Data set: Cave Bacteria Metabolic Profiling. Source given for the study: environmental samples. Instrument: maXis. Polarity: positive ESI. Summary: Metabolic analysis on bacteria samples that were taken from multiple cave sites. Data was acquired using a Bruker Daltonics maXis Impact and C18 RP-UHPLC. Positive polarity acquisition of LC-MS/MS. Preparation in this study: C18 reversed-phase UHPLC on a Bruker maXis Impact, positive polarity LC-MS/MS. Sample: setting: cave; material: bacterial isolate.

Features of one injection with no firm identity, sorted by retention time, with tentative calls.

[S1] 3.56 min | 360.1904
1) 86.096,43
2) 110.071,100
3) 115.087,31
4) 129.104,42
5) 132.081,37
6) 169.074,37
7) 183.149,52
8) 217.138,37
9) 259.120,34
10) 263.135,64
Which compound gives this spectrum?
Low-mass fragments fit 129.104 C6H13N2O+, 115.087 C5H11N2O+, 86.096 C5H12N+.

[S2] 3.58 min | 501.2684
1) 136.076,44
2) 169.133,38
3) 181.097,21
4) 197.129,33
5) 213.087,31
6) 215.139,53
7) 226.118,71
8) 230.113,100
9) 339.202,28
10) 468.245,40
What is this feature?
Unassigned.

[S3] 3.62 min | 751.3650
1) 166.086,35 C9H12NO2+
2) 197.129,36 C10H17N2O2+
3) 233.128,40 C13H17N2O2+
4) 261.123,63 C14H17N2O3+
5) 263.139,92 C14H19N2O3+
6) 326.171,67
7) 360.191,33
8) 489.234,98
9) 490.236,35
10) 751.366,100 precursor
What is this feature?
[M+H]+ of C38H50N6O10; probably CC(C)C(NC(=O)C1CCCN1C(=O)C(N)Cc1ccc(O)cc1)C(=O)NC(CCC(=O)O)C(=O)N1CCCC1C(=O)NC(Cc1ccccc1)C(=O)O or a near isomer. Class: Carboxylic acids and derivatives.
Structure candidates for C38H50N6O10 [M+H]+, most likely first: CC(C)C(NC(=O)C1CCCN1C(=O)C(N)Cc1ccc(O)cc1)C(=O)NC(CCC(=O)O)C(=O)N1CCCC1C(=O)NC(Cc1ccccc1)C(=O)O 0.78; not listed 0.22

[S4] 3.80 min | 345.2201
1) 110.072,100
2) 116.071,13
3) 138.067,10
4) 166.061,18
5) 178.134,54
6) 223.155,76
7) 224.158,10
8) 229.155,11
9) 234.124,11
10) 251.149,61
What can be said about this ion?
Probably not a sample metabolite as such: magnesium adduct ion, MgC13H34N2O5Na+.

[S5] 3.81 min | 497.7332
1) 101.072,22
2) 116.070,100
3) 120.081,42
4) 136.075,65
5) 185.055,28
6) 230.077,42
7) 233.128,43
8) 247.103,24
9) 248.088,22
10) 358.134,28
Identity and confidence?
Low-mass fragments fit 116.070 C5H10NO2+, 101.072 C4H9N2O+.

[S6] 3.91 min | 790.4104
1) 120.080,11 C8H10N+
2) 229.155,58 C11H21N2O3+
3) 233.129,17 C13H17N2O2+
4) 245.129,10 C14H17N2O2+
5) 261.123,20 C14H17N2O3+
6) 286.176,25
7) 383.228,100
8) 384.232,19
9) 530.296,14
10) 790.412,90 precursor
Identity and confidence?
[M+H]+ of C41H55N7O9; probably CCC(C)C(NC(=O)C1CCCN1C(=O)CNC(=O)C1CCCN1C(=O)C(Cc1ccccc1)NC(=O)C1CCCN1C(=O)C(N)Cc1ccc(O)cc1)C(=O)O or a near isomer.
Structure candidates for C41H55N7O9 [M+H]+, most likely first: CCC(C)C(NC(=O)C1CCCN1C(=O)CNC(=O)C1CCCN1C(=O)C(Cc1ccccc1)NC(=O)C1CCCN1C(=O)C(N)Cc1ccc(O)cc1)C(=O)O 0.72; not listed 0.28

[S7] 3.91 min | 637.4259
1) 169.133,47 C9H17N2O+
2) 183.149,21 C10H19N2O+
3) 185.165,16 C10H21N2O+
4) 197.128,44 C10H17N2O2+
5) 211.144,20 C11H19N2O2+
6) 213.159,34 C11H21N2O2+
7) 229.155,100 C11H21N2O3+
8) 230.157,15
9) 310.211,36
10) 326.203,18 C11H28N5O6+
Identity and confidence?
Ion C32H57N6O7+, likely [M+H]+ of C32H56N6O7; structure open.

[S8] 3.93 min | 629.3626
1) 127.087,17 C6H11N2O+
2) 155.081,45 C7H11N2O2+
3) 183.149,47 C10H19N2O+
4) 211.143,34 C11H19N2O2+
5) 217.134,36 C13H17N2O+
6) 229.154,100 C11H21N2O3+
7) 244.127,19
8) 254.148,18
9) 328.222,33
10) 373.221,20
What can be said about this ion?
[M+H]+ of C32H48N6O7; a weak lead is CCC(C)C(NC(=O)C1CCCN1C(=O)C(Cc1ccccc1)NC(=O)C1CCCN1C(=O)CN)C(=O)NC(C(=O)O)C(C)C or something close to it.
Structure candidates for C32H48N6O7 [M+H]+, most likely first: CCC(C)C(NC(=O)C1CCCN1C(=O)C(Cc1ccccc1)NC(=O)C1CCCN1C(=O)CN)C(=O)NC(C(=O)O)C(C)C 0.33; CC(C)CC(NC(=O)C1CCCN1C(=O)C(Cc1ccccc1)NC(=O)C1CCCN1C(=O)CN)C(=O)NC(C(=O)O)C(C)C (in silico) 0.04; not listed 0.63

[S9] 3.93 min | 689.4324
1) 110.072,13 C5H8N3+
2) 183.148,19 C10H19N2O+
3) 211.143,19
4) 223.155,31
5) 229.155,100
6) 230.157,14
7) 251.150,44
8) 364.232,13
9) 439.292,17
10) 689.433,21 precursor
Which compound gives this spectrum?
[M+H]+ of C34H56N8O7; a weak lead is CC(C)CC(N)C(=O)NC(Cc1cnc[nH]1)C(=O)NC(CC(C)C)C(=O)N1CCCC1C(=O)NC(CC(C)C)C(=O)N1CCCC1C(=O)O or something close to it.

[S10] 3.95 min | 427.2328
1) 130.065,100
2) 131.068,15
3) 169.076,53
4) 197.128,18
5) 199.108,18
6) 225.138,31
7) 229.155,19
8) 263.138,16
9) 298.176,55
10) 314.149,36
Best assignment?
Candidate ion formulas, none certain: C23H31N4O4+ 0.09.

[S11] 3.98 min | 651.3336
1) 167.081,12 C8H11N2O2+
2) 183.149,10 C10H19N2O+
3) 184.106,14
4) 195.076,8 C9H11N2O3+
5) 211.144,8 C11H19N2O2+
6) 212.103,43 C9H14N3O3+
7) 229.155,100 C11H21N2O3+
8) 230.158,16
9) 309.144,13
10) 440.249,19
What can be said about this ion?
Ion C30H47N6O10+, likely [M+H]+ of C30H46N6O10; structure open. This scan alone may not settle the call.

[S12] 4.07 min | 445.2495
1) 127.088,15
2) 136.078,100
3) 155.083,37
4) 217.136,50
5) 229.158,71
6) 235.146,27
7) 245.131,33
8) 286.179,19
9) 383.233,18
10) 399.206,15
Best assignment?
Losses from the precursor: C2H6O to 399.206. Low-mass fragments fit 127.088 C6H11N2O+.

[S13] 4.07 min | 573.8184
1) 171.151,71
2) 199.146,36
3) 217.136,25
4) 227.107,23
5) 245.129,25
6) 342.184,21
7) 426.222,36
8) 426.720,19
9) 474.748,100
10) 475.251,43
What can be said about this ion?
Low-mass fragments fit 171.151 C9H19N2O+.

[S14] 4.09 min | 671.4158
1) 217.134,25 C13H17N2O+
2) 229.156,27
3) 244.131,33
4) 245.130,27
5) 263.140,100
6) 310.213,25
7) 341.182,28
8) 360.192,26
9) 473.278,94
10) 474.284,36
Identity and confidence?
Ion formula probably C35H55N6O7+. This scan alone may not settle the call.
Structure candidates for C35H54N6O7 [M+H]+, most likely first: CC(C)CC(NC(=O)C(Cc1ccccc1)NC(=O)C1CCCN1C(=O)C1CCCN1C(=O)C(NC(=O)C(N)C(C)C)C(C)C)C(=O)O 0.26; not listed 0.74

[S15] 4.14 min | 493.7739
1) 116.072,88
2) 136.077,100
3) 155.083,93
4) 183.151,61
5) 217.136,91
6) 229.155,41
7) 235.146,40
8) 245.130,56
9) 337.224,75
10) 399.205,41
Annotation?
Low-mass fragments fit 116.072 C5H10NO2+.

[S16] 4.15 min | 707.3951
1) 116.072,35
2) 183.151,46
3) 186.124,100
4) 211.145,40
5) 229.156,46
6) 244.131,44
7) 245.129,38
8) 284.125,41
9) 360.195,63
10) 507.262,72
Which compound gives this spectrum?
Low-mass fragments fit 116.072 C5H10NO2+.

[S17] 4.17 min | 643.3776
1) 120.081,26 C8H10N+
2) 127.087,33 C6H11N2O+
3) 155.081,41 C7H11N2O2+
4) 183.148,100 C10H19N2O+
5) 211.144,66 C11H19N2O2+
6) 217.133,28 C13H17N2O+
7) 229.154,32 C11H21N2O3+
8) 245.118,23
9) 284.138,21
10) 342.239,71
Annotation?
[M+H]+ of C33H50N6O7; a weak lead is CCC(C)C(NC(=O)C1CCCN1C(=O)C(Cc1ccccc1)NC(=O)C1CCCN1C(=O)CN)C(=O)NC(CC(C)C)C(=O)O or something close to it.
Structure candidates for C33H50N6O7 [M+H]+, most likely first: CCC(C)C(NC(=O)C1CCCN1C(=O)C(Cc1ccccc1)NC(=O)C1CCCN1C(=O)CN)C(=O)NC(CC(C)C)C(=O)O 0.10; CCC(C)C(NC(=O)C(NC(=O)C1CCCN1C(=O)C(Cc1ccccc1)NC(=O)C1CCCN1C(=O)CN)C(C)CC)C(=O)O 0.08; not listed 0.82

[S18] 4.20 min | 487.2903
1) 132.081,35 C9H10N+
2) 188.144,86 C13H18N+
3) 215.139,100 C10H19N2O3+
4) 226.116,13
5) 229.132,36
6) 245.164,65 C15H21N2O+
7) 246.167,11
8) 257.128,12 C15H17N2O2+
9) 273.158,49
10) 374.206,42 C20H28N3O4+
Best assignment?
Ion C26H39N4O5+, likely [M+H]+ of C26H38N4O5; structure open.

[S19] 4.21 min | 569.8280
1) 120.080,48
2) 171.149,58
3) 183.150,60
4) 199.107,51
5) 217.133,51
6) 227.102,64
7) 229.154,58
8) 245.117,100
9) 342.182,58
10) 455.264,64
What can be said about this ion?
No annotation.

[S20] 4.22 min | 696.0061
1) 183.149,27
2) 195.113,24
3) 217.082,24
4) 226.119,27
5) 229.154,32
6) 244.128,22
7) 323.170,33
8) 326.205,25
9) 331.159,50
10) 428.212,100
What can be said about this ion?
Not annotated.

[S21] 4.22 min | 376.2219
1) 106.065,31 C7H8N+
2) 110.071,9 C5H8N3+
3) 116.071,10 C5H10NO2+
4) 118.065,31 C8H8N+
5) 174.128,100 C12H16N+
6) 217.133,33 C13H17N2O+
7) 231.150,26 C14H19N2O+
8) 263.139,53 C14H19N2O3+
9) 290.138,34 C16H20NO4+ (loss of C4H10N2)
10) 318.132,10
What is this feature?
Ion formula probably C20H30N3O4+. This scan alone may not settle the call.

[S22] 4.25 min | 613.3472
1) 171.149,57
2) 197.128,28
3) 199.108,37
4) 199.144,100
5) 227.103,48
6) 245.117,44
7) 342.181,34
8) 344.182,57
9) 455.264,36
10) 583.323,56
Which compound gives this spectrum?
Unassigned.

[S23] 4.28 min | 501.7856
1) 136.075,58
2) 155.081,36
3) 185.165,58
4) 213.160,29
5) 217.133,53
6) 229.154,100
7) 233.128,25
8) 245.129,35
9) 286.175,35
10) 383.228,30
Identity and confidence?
Unassigned.

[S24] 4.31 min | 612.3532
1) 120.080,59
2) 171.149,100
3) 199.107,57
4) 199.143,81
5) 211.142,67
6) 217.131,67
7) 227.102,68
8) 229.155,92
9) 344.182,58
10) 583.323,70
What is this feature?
Unassigned.

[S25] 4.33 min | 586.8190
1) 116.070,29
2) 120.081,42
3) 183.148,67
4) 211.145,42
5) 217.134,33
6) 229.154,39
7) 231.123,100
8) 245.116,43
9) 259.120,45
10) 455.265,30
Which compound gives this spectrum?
Low-mass fragments fit 116.070 C5H10NO2+.

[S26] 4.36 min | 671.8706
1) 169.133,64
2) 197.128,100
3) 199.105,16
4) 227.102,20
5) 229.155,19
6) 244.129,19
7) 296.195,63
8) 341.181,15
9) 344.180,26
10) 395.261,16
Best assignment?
Not annotated.

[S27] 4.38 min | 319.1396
1) 108.057,40 C5H6N3+
2) 146.035,69 C7H4N3O+
3) 148.050,23 C7H6N3O+
4) 163.062,47 C7H7N4O+
5) 214.100,21
6) 231.124,100 C12H15N4O+ (loss of C3H4O3)
7) 232.126,21
8) 233.140,27 C12H17N4O+ (loss of C3H2O3)
9) 277.129,97 C13H17N4O3+ (loss of C2H2O)
10) 319.140,27 precursor
Identity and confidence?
Ion C15H19N4O4+, likely [M+H]+ of C15H18N4O4; structure open.

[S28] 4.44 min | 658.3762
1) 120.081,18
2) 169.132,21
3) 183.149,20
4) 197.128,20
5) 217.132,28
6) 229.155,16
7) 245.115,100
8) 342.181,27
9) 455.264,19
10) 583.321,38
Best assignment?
No annotation.

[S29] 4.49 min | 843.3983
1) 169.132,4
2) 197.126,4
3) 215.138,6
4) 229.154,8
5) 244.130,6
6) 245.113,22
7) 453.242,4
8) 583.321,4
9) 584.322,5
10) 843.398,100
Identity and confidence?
Ion C41H56N8NaO10+, likely [M+Na]+ of C41H56N8O10; structure open. This ion alone may not settle the call.

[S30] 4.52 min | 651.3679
1) 120.081,17 C8H10N+
2) 147.075,28
3) 183.149,21 C10H19N2O+
4) 211.143,15
5) 215.138,18 C10H19N2O3+
6) 229.152,35
7) 244.129,100 C10H18N3O4+
8) 245.131,25
9) 266.125,17
10) 309.179,20
Identity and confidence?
Ion C31H51N6O9+, likely [M+H]+ of C31H50N6O9; structure open. This scan alone may not settle the call.

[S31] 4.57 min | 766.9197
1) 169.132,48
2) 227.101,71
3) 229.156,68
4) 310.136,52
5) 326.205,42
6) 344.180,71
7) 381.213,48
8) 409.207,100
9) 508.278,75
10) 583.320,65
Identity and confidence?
Unknown.

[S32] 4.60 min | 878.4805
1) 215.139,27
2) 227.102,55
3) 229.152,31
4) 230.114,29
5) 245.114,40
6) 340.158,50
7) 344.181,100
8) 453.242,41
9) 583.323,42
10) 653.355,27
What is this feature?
Not annotated.

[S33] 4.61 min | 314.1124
1) 140.050,8 C10H6N+
2) 167.061,100 C11H7N2+
3) 168.063,14
4) 185.071,85 C11H9N2O+
5) 186.074,13
6) 195.055,19 C12H7N2O+
7) 213.066,32 C12H9N2O2+
8) 214.070,6
9) 250.096,12 C15H12N3O+ (loss of CH2O2 + H2O)
10) 268.107,14 C15H14N3O2+ (loss of CH2O2)
Which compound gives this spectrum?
[M+H]+ of C16H15N3O4; best candidate, uncertain: CC(O)C(NC(=O)c1cc2c(cn1)[nH]c1ccccc12)C(=O)O.
Structure candidates for C16H15N3O4 [M+H]+, most likely first: CC(O)C(NC(=O)c1cc2c(cn1)[nH]c1ccccc12)C(=O)O 0.61; CC(O)C(NC(=O)c1nccc2c1[nH]c1ccccc12)C(=O)O (in silico) 0.04; not listed 0.35

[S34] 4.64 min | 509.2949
1) 110.071,33 C5H8N3+
2) 116.072,30 C5H10NO2+
3) 120.081,22 C8H10N+
4) 157.105,22
5) 183.148,29 C10H19N2O+
6) 211.141,25 C6H19N4O4+
7) 215.135,19
8) 229.154,53 C11H21N2O3+
9) 281.148,100
10) 326.203,24
What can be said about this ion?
Ion C25H41N4O7+, likely [M+H]+ of C25H40N4O7; structure open. This scan alone may not settle the call.
